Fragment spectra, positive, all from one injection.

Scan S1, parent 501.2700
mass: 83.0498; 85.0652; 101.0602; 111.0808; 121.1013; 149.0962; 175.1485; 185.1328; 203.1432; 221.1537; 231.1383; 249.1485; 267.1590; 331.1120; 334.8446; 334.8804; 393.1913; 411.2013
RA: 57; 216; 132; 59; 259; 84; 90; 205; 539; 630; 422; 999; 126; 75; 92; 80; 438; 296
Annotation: Ion formula probably C25H41O10+. This scan alone may not settle the call. RT 5.8 min.
Peak formulas, by exact mass: 411.2013: C21H31O8+ (C4H10O2 lost) | 267.1590: C15H23O4+ | 249.1485: C15H21O3+ | 231.1383: C15H19O2+ | 221.1537: C14H21O2+ | 203.1432: C14H19O+ | 185.1328: C14H17+ | 175.1485: C13H19+ | 149.0962: C10H13O+ | 121.1013: C9H13+ | 111.0808: C7H11O+ | 101.0602: C5H9O2+ | 85.0652: C5H9O+ | 83.0498: C5H7O+

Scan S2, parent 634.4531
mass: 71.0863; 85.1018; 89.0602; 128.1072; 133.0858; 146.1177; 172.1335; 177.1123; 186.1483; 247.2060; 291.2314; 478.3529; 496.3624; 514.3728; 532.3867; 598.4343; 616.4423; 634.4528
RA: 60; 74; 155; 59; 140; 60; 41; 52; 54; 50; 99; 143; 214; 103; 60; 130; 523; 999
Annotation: Ion formula C33H64NO10+; adduct and structure open. Likely class: Phenol ethers. RT 6.2 min.
Chance of each structure for C33H60O10 [M+NH4]+: 0.30 Nonoxynol-9, CCCCCCCCCc1ccc(OCCOCCOCCOCCOCCOCCOCCOCCOCCO)cc1 | 0.70 other
Peak formulas, by exact mass: 634.4528: C33H64NO10+ (precursor) | 616.4423: C33H62NO9+ (H2O lost) | 598.4343: C33H60NO8+ (2 H2O lost) | 532.3867: C28H54NO8+ | 514.3728: C28H52NO7+ | 291.2314: C19H31O2+ | 247.2060: C17H27O+ | 186.1483: C10H20NO2+ | 177.1123: C8H17O4+ | 172.1335: C9H18NO2+ | 146.1177: C7H16NO2+ | 133.0858: C6H13O3+ | 128.1072: C7H14NO+ | 89.0602: C4H9O2+ | 85.1018: C6H13+ | 71.0863: C5H11+

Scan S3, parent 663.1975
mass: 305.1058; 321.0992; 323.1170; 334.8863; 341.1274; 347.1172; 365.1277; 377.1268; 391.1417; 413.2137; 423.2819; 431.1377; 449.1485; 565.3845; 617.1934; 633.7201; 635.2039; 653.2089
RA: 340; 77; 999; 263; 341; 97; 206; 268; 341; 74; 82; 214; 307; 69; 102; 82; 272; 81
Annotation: Losses from the precursor: CO to 635.2039, CH2O2 to 617.1934. RT 6.0 min.

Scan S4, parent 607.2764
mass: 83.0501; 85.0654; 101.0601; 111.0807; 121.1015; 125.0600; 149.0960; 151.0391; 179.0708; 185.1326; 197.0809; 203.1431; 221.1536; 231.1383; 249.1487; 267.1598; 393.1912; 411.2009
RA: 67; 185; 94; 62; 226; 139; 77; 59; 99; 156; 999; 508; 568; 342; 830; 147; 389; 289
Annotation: Ion formula probably C31H43O12+. RT 6.1 min.
Peak formulas, by exact mass: 411.2009: C21H31O8+ | 393.1912: C21H29O7+ | 267.1598: C15H23O4+ | 249.1487: C15H21O3+ | 231.1383: C15H19O2+ | 221.1536: C14H21O2+ | 203.1431: C14H19O+ | 197.0809: C10H13O4+ | 185.1326: C14H17+ | 179.0708: C10H11O3+ | 151.0391: C8H7O3+ | 149.0960: C10H13O+ | 125.0600: C7H9O2+ | 121.1015: C9H13+ | 111.0807: C7H11O+ | 101.0601: C5H9O2+ | 85.0654: C5H9O+ | 83.0501: C5H7O+

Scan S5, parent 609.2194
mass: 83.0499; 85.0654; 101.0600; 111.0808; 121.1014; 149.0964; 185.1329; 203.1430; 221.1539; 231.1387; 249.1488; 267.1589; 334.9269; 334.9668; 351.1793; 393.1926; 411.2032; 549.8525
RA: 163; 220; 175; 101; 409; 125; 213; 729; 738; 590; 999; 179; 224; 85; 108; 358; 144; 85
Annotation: Tentative formulas, best first: C29H37O14+ 0.55. If right, neutral C29H36O14, [M+H]+. Under C29H37O14+: peaks explained: 411.2032 C21H31O8+, 393.1926 C21H29O7+, 351.1793 C19H27O6+, 267.1589 C15H23O4+, 249.1488 C15H21O3+, 231.1387 C15H19O2+, 221.1539 C14H21O2+, 203.1430 C14H19O+, 185.1329 C14H17+, 149.0964 C10H13O+, 121.1014 C9H13+, 111.0808 C7H11O+, 101.0600 C5H9O2+, 85.0654 C5H9O+, 83.0499 C5H7O+. RT 6.2 min.

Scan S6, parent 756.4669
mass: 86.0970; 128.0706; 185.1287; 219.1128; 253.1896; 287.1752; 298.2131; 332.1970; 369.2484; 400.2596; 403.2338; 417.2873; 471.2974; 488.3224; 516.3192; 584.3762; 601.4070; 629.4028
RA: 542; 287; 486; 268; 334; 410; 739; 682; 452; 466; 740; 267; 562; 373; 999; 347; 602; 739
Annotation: Likely formula C39H61N7O8 ([M+H]+, ion C39H62N7O8+). RT 6.1 min.
Peak formulas, by exact mass: 601.4070: C32H53N6O5+ | 516.3192: C27H42N5O5+ | 400.2596: C23H34N3O3+ | 332.1970: C18H26N3O3+ | 298.2131: C15H28N3O3+ | 287.1752: C17H23N2O2+ | 253.1896: C12H23N5O+• | 219.1128: C12H15N2O2+ | 185.1287: C9H17N2O2+ | 128.0706: C6H10NO2+ | 86.0970: C5H12N+

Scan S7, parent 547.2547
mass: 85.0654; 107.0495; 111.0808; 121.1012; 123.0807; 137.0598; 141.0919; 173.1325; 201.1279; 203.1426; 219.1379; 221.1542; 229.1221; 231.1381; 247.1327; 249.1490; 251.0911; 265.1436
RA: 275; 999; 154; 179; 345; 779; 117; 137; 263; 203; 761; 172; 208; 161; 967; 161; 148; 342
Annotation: Likely formula C29H38O10 ([M+H]+, ion C29H39O10+). Likely class: Prenol lipids. RT 5.9 min.
Peak formulas, by exact mass: 265.1436: C15H21O4+ | 251.0911: C13H15O5+ | 249.1490: C15H21O3+ | 247.1327: C15H19O3+ | 231.1381: C15H19O2+ | 229.1221: C15H17O2+ | 221.1542: C14H21O2+ | 219.1379: C14H19O2+ | 203.1426: C14H19O+ | 201.1279: C14H17O+ | 173.1325: C13H17+ | 141.0919: C8H13O2+ | 137.0598: C8H9O2+ | 123.0807: C8H11O+ | 121.1012: C9H13+ | 111.0808: C7H11O+ | 107.0495: C7H7O+ | 85.0654: C5H9O+

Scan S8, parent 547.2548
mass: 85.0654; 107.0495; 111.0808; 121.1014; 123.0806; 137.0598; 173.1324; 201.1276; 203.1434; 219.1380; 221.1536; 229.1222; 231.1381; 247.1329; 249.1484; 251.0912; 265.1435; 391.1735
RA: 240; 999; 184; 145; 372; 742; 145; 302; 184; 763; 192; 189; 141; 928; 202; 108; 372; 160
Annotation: Likely formula C29H38O10 ([M+H]+, ion C29H39O10+). Likely class: Prenol lipids. RT 5.9 min.
Peak formulas, by exact mass: 391.1735: C21H27O7+ | 265.1435: C15H21O4+ | 251.0912: C13H15O5+ | 249.1484: C15H21O3+ | 247.1329: C15H19O3+ | 231.1381: C15H19O2+ | 229.1222: C15H17O2+ | 221.1536: C14H21O2+ | 219.1380: C14H19O2+ | 203.1434: C14H19O+ | 201.1276: C14H17O+ | 173.1324: C13H17+ | 137.0598: C8H9O2+ | 123.0806: C8H11O+ | 121.1014: C9H13+ | 111.0808: C7H11O+ | 107.0495: C7H7O+ | 85.0654: C5H9O+

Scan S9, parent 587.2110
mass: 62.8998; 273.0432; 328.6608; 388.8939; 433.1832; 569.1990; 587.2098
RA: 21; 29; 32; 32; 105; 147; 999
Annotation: Ion formula probably C28H36NaO12+. RT 6.2 min.
Peak formulas, by exact mass: 587.2098: C28H36NaO12+ (precursor) | 569.1990: C28H34NaO11+ (H2O lost) | 433.1832: C21H30NaO8+

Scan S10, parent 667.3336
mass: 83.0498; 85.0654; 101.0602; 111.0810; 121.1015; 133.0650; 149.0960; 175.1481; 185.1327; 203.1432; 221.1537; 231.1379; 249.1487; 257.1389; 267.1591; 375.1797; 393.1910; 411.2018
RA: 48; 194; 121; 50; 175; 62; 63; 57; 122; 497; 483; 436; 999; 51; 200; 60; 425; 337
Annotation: Tentative formulas, best first: C34H51O13+ 0.62. If right, neutral C34H50O13, [M+H]+. Under C34H51O13+: fragments: 411.2018 C21H31O8+, 393.1910 C21H29O7+, 375.1797 C21H27O6+, 267.1591 C15H23O4+, 257.1389 C13H21O5+, 249.1487 C15H21O3+, 231.1379 C15H19O2+, 221.1537 C14H21O2+, 203.1432 C14H19O+, 185.1327 C14H17+, 175.1481 C13H19+, 149.0960 C10H13O+, 133.0650 C9H9O+, 121.1015 C9H13+, 111.0810 C7H11O+, 101.0602 C5H9O2+, 85.0654 C5H9O+, 83.0498 C5H7O+. RT 5.8 min.

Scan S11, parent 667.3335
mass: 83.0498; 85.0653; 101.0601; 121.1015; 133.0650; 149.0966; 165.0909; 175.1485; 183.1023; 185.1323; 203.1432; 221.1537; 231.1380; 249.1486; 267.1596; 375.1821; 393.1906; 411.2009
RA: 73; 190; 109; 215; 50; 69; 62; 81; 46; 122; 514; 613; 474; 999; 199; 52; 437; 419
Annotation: Tentative formulas, best first: C34H51O13+ 0.64. If right, neutral C34H50O13, [M+H]+. Under C34H51O13+: fragments: 411.2009 C21H31O8+, 393.1906 C21H29O7+, 375.1821 C21H27O6+, 267.1596 C15H23O4+, 249.1486 C15H21O3+, 231.1380 C15H19O2+, 221.1537 C14H21O2+, 203.1432 C14H19O+, 185.1323 C14H17+, 183.1023 C10H15O3+, 175.1485 C13H19+, 165.0909 C10H13O2+, 149.0966 C10H13O+, 133.0650 C9H9O+, 121.1015 C9H13+, 101.0601 C5H9O2+, 85.0653 C5H9O+, 83.0498 C5H7O+. RT 5.8 min.

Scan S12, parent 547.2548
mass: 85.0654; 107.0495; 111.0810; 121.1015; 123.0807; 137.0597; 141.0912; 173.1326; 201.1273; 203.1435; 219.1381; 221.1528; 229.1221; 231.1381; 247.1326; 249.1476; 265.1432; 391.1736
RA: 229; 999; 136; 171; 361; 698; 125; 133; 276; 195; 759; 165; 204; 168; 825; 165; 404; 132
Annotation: Likely formula C29H38O10 ([M+H]+, ion C29H39O10+). Likely class: Prenol lipids. RT 5.9 min.
Peak formulas, by exact mass: 391.1736: C21H27O7+ | 265.1432: C15H21O4+ | 249.1476: C15H21O3+ | 247.1326: C15H19O3+ | 231.1381: C15H19O2+ | 229.1221: C15H17O2+ | 221.1528: C14H21O2+ | 219.1381: C14H19O2+ | 203.1435: C14H19O+ | 201.1273: C14H17O+ | 173.1326: C13H17+ | 141.0912: C8H13O2+ | 137.0597: C8H9O2+ | 123.0807: C8H11O+ | 121.1015: C9H13+ | 111.0810: C7H11O+ | 107.0495: C7H7O+ | 85.0654: C5H9O+

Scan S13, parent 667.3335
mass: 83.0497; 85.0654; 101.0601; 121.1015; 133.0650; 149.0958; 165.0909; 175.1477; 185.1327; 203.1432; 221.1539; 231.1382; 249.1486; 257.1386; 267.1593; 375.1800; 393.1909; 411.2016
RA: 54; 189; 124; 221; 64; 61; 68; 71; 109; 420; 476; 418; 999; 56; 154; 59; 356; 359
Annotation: Tentative formulas, best first: C34H51O13+ 0.64. If right, neutral C34H50O13, [M+H]+. Under C34H51O13+: fragments: 411.2016 C21H31O8+, 393.1909 C21H29O7+, 375.1800 C21H27O6+, 267.1593 C15H23O4+, 257.1386 C13H21O5+, 249.1486 C15H21O3+, 231.1382 C15H19O2+, 221.1539 C14H21O2+, 203.1432 C14H19O+, 185.1327 C14H17+, 175.1477 C13H19+, 165.0909 C10H13O2+, 149.0958 C10H13O+, 133.0650 C9H9O+, 121.1015 C9H13+, 101.0601 C5H9O2+, 85.0654 C5H9O+, 83.0497 C5H7O+. RT 5.8 min.

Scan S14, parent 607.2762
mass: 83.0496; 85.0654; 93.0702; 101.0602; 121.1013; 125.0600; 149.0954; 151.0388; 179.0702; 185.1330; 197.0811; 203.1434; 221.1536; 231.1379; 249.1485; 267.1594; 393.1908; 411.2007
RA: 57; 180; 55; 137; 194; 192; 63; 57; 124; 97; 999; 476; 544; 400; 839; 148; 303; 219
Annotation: Ion formula probably C31H43O12+. RT 6.1 min.
Peak formulas, by exact mass: 411.2007: C21H31O8+ | 393.1908: C21H29O7+ | 267.1594: C15H23O4+ | 249.1485: C15H21O3+ | 231.1379: C15H19O2+ | 221.1536: C14H21O2+ | 203.1434: C14H19O+ | 197.0811: C10H13O4+ | 185.1330: C14H17+ | 179.0702: C10H11O3+ | 151.0388: C8H7O3+ | 149.0954: C10H13O+ | 125.0600: C7H9O2+ | 121.1013: C9H13+ | 101.0602: C5H9O2+ | 93.0702: C7H9+ | 85.0654: C5H9O+ | 83.0496: C5H7O+

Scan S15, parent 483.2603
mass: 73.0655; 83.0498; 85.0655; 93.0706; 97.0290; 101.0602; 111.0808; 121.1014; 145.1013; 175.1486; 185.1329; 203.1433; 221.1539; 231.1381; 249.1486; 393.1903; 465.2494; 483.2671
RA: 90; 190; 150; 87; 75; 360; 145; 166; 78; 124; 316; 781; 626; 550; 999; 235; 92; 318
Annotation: Ion formula probably C25H39O9+. RT 5.9 min.
Peak formulas, by exact mass: 465.2494: C25H37O8+ (H2O lost) | 393.1903: C21H29O7+ (C4H10O2 lost) | 249.1486: C15H21O3+ | 231.1381: C15H19O2+ | 221.1539: C14H21O2+ | 203.1433: C14H19O+ | 185.1329: C14H17+ | 175.1486: C13H19+ | 145.1013: C11H13+ | 121.1014: C9H13+ | 111.0808: C7H11O+ | 101.0602: C5H9O2+ | 97.0290: C5H5O2+ | 93.0706: C7H9+ | 85.0655: C5H9O+ | 83.0498: C5H7O+ | 73.0655: C4H9O+

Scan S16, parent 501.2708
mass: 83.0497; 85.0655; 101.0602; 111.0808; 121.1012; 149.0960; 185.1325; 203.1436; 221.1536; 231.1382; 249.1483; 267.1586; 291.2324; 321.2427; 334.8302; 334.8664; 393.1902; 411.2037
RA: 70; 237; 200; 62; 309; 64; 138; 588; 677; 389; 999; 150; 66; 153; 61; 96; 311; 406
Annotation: Ion formula probably C25H41O10+. This scan alone may not settle the call. RT 5.8 min.
Peak formulas, by exact mass: 411.2037: C21H31O8+ (C4H10O2 lost) | 321.2427: C20H33O3+ | 291.2324: C19H31O2+ | 267.1586: C15H23O4+ | 249.1483: C15H21O3+ | 231.1382: C15H19O2+ | 221.1536: C14H21O2+ | 203.1436: C14H19O+ | 185.1325: C14H17+ | 149.0960: C10H13O+ | 121.1012: C9H13+ | 111.0808: C7H11O+ | 101.0602: C5H9O2+ | 85.0655: C5H9O+ | 83.0497: C5H7O+

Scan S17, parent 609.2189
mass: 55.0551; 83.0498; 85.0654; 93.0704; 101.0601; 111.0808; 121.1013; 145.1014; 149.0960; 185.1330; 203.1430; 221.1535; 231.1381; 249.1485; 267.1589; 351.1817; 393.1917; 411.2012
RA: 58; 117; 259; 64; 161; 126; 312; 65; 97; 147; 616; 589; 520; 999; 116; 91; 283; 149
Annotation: Tentative formulas, best first: C29H37O14+ 0.75. If right, neutral C29H36O14, [M+H]+. Under C29H37O14+: assigned ions: 411.2012 C21H31O8+, 393.1917 C21H29O7+, 351.1817 C19H27O6+, 267.1589 C15H23O4+, 249.1485 C15H21O3+, 231.1381 C15H19O2+, 221.1535 C14H21O2+, 203.1430 C14H19O+, 185.1330 C14H17+, 149.0960 C10H13O+, 145.1014 C11H13+, 121.1013 C9H13+, 111.0808 C7H11O+, 101.0601 C5H9O2+, 93.0704 C7H9+, 85.0654 C5H9O+, 83.0498 C5H7O+, 55.0551 C4H7+. RT 6.2 min.

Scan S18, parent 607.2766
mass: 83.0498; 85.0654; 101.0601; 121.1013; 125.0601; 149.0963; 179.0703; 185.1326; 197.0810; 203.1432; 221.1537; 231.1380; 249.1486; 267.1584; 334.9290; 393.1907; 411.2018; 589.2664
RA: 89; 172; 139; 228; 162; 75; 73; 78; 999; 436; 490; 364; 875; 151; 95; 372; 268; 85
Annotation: Ion formula probably C31H43O12+. RT 6.1 min.
Peak formulas, by exact mass: 589.2664: C31H41O11+ (H2O lost) | 411.2018: C21H31O8+ | 393.1907: C21H29O7+ | 267.1584: C15H23O4+ | 249.1486: C15H21O3+ | 231.1380: C15H19O2+ | 221.1537: C14H21O2+ | 203.1432: C14H19O+ | 197.0810: C10H13O4+ | 185.1326: C14H17+ | 179.0703: C10H11O3+ | 149.0963: C10H13O+ | 125.0601: C7H9O2+ | 121.1013: C9H13+ | 101.0601: C5H9O2+ | 85.0654: C5H9O+ | 83.0498: C5H7O+

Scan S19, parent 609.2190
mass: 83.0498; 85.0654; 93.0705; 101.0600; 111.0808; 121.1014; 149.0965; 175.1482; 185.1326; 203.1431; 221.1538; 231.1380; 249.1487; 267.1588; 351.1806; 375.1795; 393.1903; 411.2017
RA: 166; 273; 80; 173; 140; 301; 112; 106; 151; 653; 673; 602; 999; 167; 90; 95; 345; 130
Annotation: Tentative formulas, best first: C29H37O14+ 0.72. If right, neutral C29H36O14, [M+H]+. Under C29H37O14+: main product ions: 411.2017 C21H31O8+, 393.1903 C21H29O7+, 375.1795 C21H27O6+, 351.1806 C19H27O6+, 267.1588 C15H23O4+, 249.1487 C15H21O3+, 231.1380 C15H19O2+, 221.1538 C14H21O2+, 203.1431 C14H19O+, 185.1326 C14H17+, 175.1482 C13H19+, 149.0965 C10H13O+, 121.1014 C9H13+, 111.0808 C7H11O+, 101.0600 C5H9O2+, 93.0705 C7H9+, 85.0654 C5H9O+, 83.0498 C5H7O+. RT 6.2 min.

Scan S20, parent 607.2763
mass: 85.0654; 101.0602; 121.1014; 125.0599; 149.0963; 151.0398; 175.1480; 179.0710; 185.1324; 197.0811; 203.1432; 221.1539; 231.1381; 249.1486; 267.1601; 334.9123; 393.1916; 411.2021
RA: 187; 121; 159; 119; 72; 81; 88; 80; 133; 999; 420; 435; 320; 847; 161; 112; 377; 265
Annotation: Ion formula probably C31H43O12+. RT 6.1 min.
Peak formulas, by exact mass: 411.2021: C21H31O8+ | 393.1916: C21H29O7+ | 267.1601: C15H23O4+ | 249.1486: C15H21O3+ | 231.1381: C15H19O2+ | 221.1539: C14H21O2+ | 203.1432: C14H19O+ | 197.0811: C10H13O4+ | 185.1324: C14H17+ | 179.0710: C10H11O3+ | 175.1480: C13H19+ | 151.0398: C8H7O3+ | 149.0963: C10H13O+ | 125.0599: C7H9O2+ | 121.1014: C9H13+ | 101.0602: C5H9O2+ | 85.0654: C5H9O+

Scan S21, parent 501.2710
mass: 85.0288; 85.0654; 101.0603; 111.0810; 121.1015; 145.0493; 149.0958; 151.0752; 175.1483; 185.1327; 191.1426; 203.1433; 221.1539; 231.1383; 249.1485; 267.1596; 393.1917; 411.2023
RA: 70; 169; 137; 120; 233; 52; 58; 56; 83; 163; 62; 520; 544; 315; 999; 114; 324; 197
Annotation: Ion formula probably C25H41O10+. This scan alone may not settle the call. RT 5.8 min.
Peak formulas, by exact mass: 411.2023: C21H31O8+ (C4H10O2 lost) | 267.1596: C15H23O4+ | 249.1485: C15H21O3+ | 231.1383: C15H19O2+ | 221.1539: C14H21O2+ | 203.1433: C14H19O+ | 191.1426: C13H19O+ | 185.1327: C14H17+ | 175.1483: C13H19+ | 151.0752: C9H11O2+ | 149.0958: C10H13O+ | 145.0493: C6H9O4+ | 121.1015: C9H13+ | 111.0810: C7H11O+ | 101.0603: C5H9O2+ | 85.0654: C5H9O+ | 85.0288: C4H5O2+

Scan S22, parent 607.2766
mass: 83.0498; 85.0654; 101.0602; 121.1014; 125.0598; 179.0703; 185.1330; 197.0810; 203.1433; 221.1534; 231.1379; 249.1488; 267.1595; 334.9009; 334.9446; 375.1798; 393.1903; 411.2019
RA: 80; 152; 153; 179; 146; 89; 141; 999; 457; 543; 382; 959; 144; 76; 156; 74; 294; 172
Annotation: Ion formula probably C31H43O12+. RT 6.1 min.
Peak formulas, by exact mass: 411.2019: C21H31O8+ | 393.1903: C21H29O7+ | 375.1798: C21H27O6+ | 267.1595: C15H23O4+ | 249.1488: C15H21O3+ | 231.1379: C15H19O2+ | 221.1534: C14H21O2+ | 203.1433: C14H19O+ | 197.0810: C10H13O4+ | 185.1330: C14H17+ | 179.0703: C10H11O3+ | 125.0598: C7H9O2+ | 121.1014: C9H13+ | 101.0602: C5H9O2+ | 85.0654: C5H9O+ | 83.0498: C5H7O+

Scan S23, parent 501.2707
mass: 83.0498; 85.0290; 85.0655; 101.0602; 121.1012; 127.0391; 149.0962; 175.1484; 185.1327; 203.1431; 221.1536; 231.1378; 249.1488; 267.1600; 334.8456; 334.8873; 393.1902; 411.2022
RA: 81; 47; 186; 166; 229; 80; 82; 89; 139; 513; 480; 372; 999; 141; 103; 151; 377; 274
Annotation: Ion formula probably C25H41O10+. This scan alone may not settle the call. RT 5.9 min.
Peak formulas, by exact mass: 411.2022: C21H31O8+ (C4H10O2 lost) | 267.1600: C15H23O4+ | 249.1488: C15H21O3+ | 231.1378: C15H19O2+ | 221.1536: C14H21O2+ | 203.1431: C14H19O+ | 185.1327: C14H17+ | 175.1484: C13H19+ | 149.0962: C10H13O+ | 127.0391: C6H7O3+ | 121.1012: C9H13+ | 101.0602: C5H9O2+ | 85.0655: C5H9O+ | 85.0290: C4H5O2+ | 83.0498: C5H7O+

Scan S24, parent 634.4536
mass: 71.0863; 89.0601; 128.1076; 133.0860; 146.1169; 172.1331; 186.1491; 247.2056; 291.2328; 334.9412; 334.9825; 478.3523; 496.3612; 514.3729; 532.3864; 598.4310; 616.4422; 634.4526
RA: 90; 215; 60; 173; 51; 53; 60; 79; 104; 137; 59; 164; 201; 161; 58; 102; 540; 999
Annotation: Ion formula C33H64NO10+; adduct and structure open. Likely class: Phenol ethers. RT 6.2 min.
Chance of each structure for C33H60O10 [M+NH4]+: 0.30 Nonoxynol-9, CCCCCCCCCc1ccc(OCCOCCOCCOCCOCCOCCOCCOCCOCCO)cc1 | 0.70 other
Peak formulas, by exact mass: 634.4526: C33H64NO10+ (precursor) | 616.4422: C33H62NO9+ (H2O lost) | 598.4310: C33H60NO8+ (2 H2O lost) | 532.3864: C28H54NO8+ | 514.3729: C28H52NO7+ | 291.2328: C19H31O2+ | 247.2056: C17H27O+ | 186.1491: C10H20NO2+ | 172.1331: C9H18NO2+ | 146.1169: C7H16NO2+ | 133.0860: C6H13O3+ | 128.1076: C7H14NO+ | 89.0601: C4H9O2+ | 71.0863: C5H11+

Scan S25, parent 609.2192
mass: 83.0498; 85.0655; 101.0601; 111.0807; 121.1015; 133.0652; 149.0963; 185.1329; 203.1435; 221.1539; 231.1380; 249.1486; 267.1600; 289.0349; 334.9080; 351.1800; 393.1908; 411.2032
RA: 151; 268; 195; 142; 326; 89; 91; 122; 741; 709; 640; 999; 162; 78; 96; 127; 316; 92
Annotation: Tentative formulas, best first: C29H37O14+ 0.66. If right, neutral C29H36O14, [M+H]+. Under C29H37O14+: assigned ions: 411.2032 C21H31O8+, 393.1908 C21H29O7+, 351.1800 C19H27O6+, 289.0349 C14H9O7+, 267.1600 C15H23O4+, 249.1486 C15H21O3+, 231.1380 C15H19O2+, 221.1539 C14H21O2+, 203.1435 C14H19O+, 185.1329 C14H17+, 149.0963 C10H13O+, 133.0652 C9H9O+, 121.1015 C9H13+, 111.0807 C7H11O+, 101.0601 C5H9O2+, 85.0655 C5H9O+, 83.0498 C5H7O+. RT 6.3 min.

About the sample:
Source: Pinus banksiana
Acquired on: Orbitrap Fusion
This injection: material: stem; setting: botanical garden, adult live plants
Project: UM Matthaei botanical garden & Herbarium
Tags: Plant peptides
